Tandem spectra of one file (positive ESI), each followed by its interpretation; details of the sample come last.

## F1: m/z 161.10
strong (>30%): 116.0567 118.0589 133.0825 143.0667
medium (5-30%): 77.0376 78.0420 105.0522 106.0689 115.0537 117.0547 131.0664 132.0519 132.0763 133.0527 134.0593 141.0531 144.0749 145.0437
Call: Reads as inorganic or metal-containing ion. A better scan would help confirm this. Confidence 0.78. Observed at 2.5 min.

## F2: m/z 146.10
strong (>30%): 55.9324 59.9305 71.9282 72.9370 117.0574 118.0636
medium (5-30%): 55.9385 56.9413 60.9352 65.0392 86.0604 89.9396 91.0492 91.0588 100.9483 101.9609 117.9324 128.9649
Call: Reads as inorganic or metal-containing ion. Confidence 0.80. Observed at 2.5 min.

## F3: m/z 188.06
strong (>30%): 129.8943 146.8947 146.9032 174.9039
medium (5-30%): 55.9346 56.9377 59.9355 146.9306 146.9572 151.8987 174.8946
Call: Reads as inorganic or metal-containing ion. Confidence 0.80. Observed at 2.5 min.

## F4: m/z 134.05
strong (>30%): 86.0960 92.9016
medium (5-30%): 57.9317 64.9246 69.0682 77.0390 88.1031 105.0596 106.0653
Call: Reads as inorganic or metal-containing ion. A better scan would help confirm this. Confidence 0.78. Observed at 2.5 min.

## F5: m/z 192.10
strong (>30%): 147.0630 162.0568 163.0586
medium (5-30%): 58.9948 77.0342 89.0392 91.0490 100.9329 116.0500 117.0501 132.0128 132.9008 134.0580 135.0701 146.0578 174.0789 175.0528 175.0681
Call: Reads as inorganic or metal-containing ion. A better scan would help confirm this. Confidence 0.78. Observed at 2.5 min.

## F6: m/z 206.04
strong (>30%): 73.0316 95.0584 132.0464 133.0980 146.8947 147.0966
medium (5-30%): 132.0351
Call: Reads as inorganic or metal-containing ion. A better scan would help confirm this. Confidence 0.78. Observed at 2.5 min.

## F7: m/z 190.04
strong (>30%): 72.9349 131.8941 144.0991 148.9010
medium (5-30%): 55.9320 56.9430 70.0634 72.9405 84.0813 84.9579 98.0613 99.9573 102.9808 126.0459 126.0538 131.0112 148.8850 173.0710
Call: Reads as inorganic or metal-containing ion. A better scan would help confirm this. Confidence 0.78. Observed at 2.5 min.

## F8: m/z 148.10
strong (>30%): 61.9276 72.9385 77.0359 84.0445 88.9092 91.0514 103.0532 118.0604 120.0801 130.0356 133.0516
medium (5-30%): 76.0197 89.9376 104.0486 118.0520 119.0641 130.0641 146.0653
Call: Reads as inorganic or metal-containing ion. A better scan would help confirm this. Confidence 0.78. Observed at 2.5 min.

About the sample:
Organism: Mus musculus
Instrument: ABI Sciex 5600 TripleTOF
Preparation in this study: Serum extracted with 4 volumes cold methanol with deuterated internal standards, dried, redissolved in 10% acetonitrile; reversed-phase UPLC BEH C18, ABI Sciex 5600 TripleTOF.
Treatment: untreated control
Material: serum
Genotype: wild type
This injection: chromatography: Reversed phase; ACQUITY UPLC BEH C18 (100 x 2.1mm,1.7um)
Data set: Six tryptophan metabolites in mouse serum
